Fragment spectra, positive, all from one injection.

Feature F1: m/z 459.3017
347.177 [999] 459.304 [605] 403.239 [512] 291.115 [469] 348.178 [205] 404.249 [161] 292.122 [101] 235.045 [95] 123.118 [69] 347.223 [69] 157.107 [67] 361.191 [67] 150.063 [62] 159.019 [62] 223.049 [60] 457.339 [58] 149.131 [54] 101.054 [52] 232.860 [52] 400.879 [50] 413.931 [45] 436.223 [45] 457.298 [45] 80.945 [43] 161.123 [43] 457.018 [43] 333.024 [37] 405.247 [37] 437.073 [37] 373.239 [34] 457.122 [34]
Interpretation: [M+H]+ of C28H43O3P; best candidate, uncertain: bis(2,4-ditert-butylphenyl) hydrogen phosphite, CC(C)(C)c1ccc(OP(O)Oc2ccc(C(C)(C)C)cc2C(C)(C)C)c(C(C)(C)C)c1. Likely class: Benzene and substituted derivatives. RT = 358 s.
Chance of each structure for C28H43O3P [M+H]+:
bis(2,4-ditert-butylphenyl) hydrogen phosphite, CC(C)(C)c1ccc(OP(O)Oc2ccc(C(C)(C)C)cc2C(C)(C)C)c(C(C)(C)C)c1: 50%
bis(2,6-ditert-butylphenyl) hydrogen phosphite, CC(C)(C)c1cccc(C(C)(C)C)c1OP(O)Oc1c(C(C)(C)C)cccc1C(C)(C)C: 3%
other: 47%
Annotated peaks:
123.118 C9H15+
149.131 C11H17+
159.019 C6H8O3P+
223.049 C11H12O3P+
291.115 C16H20O3P+
347.177 C20H28O3P+
361.191 C21H30O3P+
403.239 C24H36O3P+

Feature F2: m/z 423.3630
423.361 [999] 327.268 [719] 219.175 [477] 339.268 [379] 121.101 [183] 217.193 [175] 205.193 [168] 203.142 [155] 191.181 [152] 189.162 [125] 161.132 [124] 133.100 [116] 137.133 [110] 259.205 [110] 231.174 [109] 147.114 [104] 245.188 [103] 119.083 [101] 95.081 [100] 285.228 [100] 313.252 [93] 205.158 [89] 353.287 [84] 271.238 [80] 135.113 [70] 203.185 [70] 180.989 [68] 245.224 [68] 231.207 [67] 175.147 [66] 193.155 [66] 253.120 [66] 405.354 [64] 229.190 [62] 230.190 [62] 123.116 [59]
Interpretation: Likely formula C30H46O ([M+H]+, ion C30H47O+). RT = 359 s.
Annotated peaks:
121.101 C9H13+
123.116 C9H15+
133.100 C10H13+
137.133 C10H17+
161.132 C12H17+
175.147 C13H19+
189.162 C14H21+
203.142 C14H19O+
205.158 C14H21O+
205.193 C15H25+
217.193 C16H25+
219.175 C15H23O+
231.174 C16H23O+
245.188 C17H25O+
245.224 C18H29+
259.205 C18H27O+
271.238 C20H31+
313.252 C22H33O+
327.268 C23H35O+
339.268 C24H35O+
405.354 C30H45+
423.361 C30H47O+ precursor

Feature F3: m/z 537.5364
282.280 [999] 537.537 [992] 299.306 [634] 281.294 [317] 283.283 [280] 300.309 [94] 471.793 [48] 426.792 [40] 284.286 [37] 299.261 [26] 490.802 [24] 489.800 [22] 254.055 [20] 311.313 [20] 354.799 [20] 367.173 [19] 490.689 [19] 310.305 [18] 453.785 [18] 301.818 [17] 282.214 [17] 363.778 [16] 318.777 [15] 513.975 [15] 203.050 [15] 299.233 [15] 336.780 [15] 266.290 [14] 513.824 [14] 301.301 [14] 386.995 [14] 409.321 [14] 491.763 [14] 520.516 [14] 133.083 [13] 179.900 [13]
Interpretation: [M+H]+ of C34H68N2O2; a weak lead is N-[2-(hexadecanoylamino)ethyl]hexadecanamide, CCCCCCCCCCCCCCCC(=O)NCCNC(=O)CCCCCCCCCCCCCCC or something close to it. Likely class: Fatty Acyls. RT = 359 s.
Chance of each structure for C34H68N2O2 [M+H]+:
N-[2-(hexadecanoylamino)ethyl]hexadecanamide, CCCCCCCCCCCCCCCC(=O)NCCNC(=O)CCCCCCCCCCCCCCC: 63%
other: 37%
Annotated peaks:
281.294 C18H37N2+
282.280 C18H36NO+
299.306 C18H39N2O+
537.537 C34H69N2O2+ precursor

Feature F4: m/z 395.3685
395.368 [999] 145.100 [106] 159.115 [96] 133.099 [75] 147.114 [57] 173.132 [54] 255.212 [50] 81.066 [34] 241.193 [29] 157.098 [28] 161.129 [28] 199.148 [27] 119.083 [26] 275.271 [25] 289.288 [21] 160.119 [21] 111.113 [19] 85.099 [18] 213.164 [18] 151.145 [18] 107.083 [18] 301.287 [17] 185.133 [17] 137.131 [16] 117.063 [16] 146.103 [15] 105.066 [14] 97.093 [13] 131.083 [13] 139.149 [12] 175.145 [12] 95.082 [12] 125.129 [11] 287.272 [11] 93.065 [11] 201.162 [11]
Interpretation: Tentative composition C29H47+. Likely class: Steroids and steroid derivatives. RT = 360 s.
Chance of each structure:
Ikshusterol, CCC(CCC(C)C1CCC2C3C(O)C=C4CC(O)CCC4(C)C3CCC12C)C(C)C as [M+H-2H2O]+: 19%
Stigmast-4-ene-3,6-diol, CCC(CCC(C)C1CCC2C3CC(O)C4=CC(O)CCC4(C)C3CCC12C)C(C)C as [M+H-2H2O]+: 4%
CCC(CCC(C)C1CCC2C3C=CC4=CC=CCC4(C)C3CCC12C)C(C)C as [M+H]+: 4%
other: 73%
Annotated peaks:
107.083 C8H11+
119.083 C9H11+
133.099 C10H13+
137.131 C10H17+
139.149 C10H19+
145.100 C11H13+
159.115 C12H15+
173.132 C13H17+
185.133 C14H17+
199.148 C15H19+
201.162 C15H21+
213.164 C16H21+
241.193 C18H25+
255.212 C19H27+
275.271 C20H35+
287.272 C21H35+
289.288 C21H37+
301.287 C22H37+
395.368 C29H47+ precursor

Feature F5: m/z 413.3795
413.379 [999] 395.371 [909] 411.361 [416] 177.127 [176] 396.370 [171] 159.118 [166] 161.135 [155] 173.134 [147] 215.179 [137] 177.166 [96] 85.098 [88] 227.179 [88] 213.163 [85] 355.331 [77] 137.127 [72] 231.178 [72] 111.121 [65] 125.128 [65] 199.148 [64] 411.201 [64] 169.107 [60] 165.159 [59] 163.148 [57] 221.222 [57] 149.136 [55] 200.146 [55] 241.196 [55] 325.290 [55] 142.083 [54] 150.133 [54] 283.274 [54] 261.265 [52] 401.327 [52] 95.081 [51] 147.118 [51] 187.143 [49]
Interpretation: Ion formula C29H49O+; adduct and structure open. This scan alone may not settle the call. RT = 360 s

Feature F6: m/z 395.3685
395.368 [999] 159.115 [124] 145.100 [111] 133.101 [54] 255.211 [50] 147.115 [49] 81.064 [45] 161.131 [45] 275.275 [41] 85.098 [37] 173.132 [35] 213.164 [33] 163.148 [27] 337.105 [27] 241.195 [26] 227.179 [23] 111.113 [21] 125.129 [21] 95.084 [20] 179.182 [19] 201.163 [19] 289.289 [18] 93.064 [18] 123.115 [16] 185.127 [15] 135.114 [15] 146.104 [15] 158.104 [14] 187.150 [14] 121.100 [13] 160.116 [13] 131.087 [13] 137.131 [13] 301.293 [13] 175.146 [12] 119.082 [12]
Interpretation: Tentative composition C29H47+. RT = 361 s.
Chance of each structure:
Ikshusterol, CCC(CCC(C)C1CCC2C3C(O)C=C4CC(O)CCC4(C)C3CCC12C)C(C)C as [M+H-2H2O]+: 19%
CCC(C=CC(C)C1CCC2C3CC=C4C=CCCC4(C)C3CCC12C)C(C)C as [M+H]+: 6%
other: 75%
Annotated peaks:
95.084 C7H11+
121.100 C9H13+
123.115 C9H15+
133.101 C10H13+
137.131 C10H17+
145.100 C11H13+
147.115 C11H15+
159.115 C12H15+
161.131 C12H17+
163.148 C12H19+
173.132 C13H17+
175.146 C13H19+
201.163 C15H21+
213.164 C16H21+
227.179 C17H23+
241.195 C18H25+
255.211 C19H27+
289.289 C21H37+
395.368 C29H47+ precursor

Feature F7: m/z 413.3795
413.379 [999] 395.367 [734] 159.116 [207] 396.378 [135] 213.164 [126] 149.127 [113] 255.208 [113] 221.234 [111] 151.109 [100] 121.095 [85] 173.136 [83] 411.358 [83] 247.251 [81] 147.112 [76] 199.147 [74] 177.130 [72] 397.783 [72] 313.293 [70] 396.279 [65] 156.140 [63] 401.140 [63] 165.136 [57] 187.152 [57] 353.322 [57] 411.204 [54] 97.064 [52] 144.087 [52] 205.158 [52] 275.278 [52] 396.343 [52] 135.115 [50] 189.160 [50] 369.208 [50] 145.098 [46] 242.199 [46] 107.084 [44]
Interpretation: Tentative composition C29H49O+. RT = 361 s.
Chance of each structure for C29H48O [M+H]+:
Vitamin D5, C=C1CCC(O)CC1=CC=C1CCCC2(C)C1CCC2C(C)CCC(CC)C(C)C: 13%
CC(C)C(C)CCC(C)C1CCC2(C)C3=CC=C4CC(O)CCC4(C)C3CCC12C: 4%
other: 83%
Annotated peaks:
97.064 C6H9O+
107.084 C8H11+
135.115 C10H15+
159.116 C12H15+
199.147 C15H19+
205.158 C14H21O+
213.164 C16H21+
255.208 C19H27+
353.322 C26H41+
395.367 C29H47+
413.379 C29H49O+ precursor

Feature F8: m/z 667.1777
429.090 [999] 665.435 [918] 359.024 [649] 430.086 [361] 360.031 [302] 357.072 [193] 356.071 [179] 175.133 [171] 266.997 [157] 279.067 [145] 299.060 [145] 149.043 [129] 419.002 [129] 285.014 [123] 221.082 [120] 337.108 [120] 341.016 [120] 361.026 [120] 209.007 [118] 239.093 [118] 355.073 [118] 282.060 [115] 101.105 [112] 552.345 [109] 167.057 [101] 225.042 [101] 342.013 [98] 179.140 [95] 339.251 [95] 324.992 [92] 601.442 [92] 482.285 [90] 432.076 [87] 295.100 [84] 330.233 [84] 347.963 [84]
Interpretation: Likely siloxane background ion. This scan alone may not settle the call. RT = 365 s

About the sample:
Sample origin: Homo sapiens
Acquired on: maXis
Sample: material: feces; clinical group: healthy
Study: DrugMetabolism
Tags: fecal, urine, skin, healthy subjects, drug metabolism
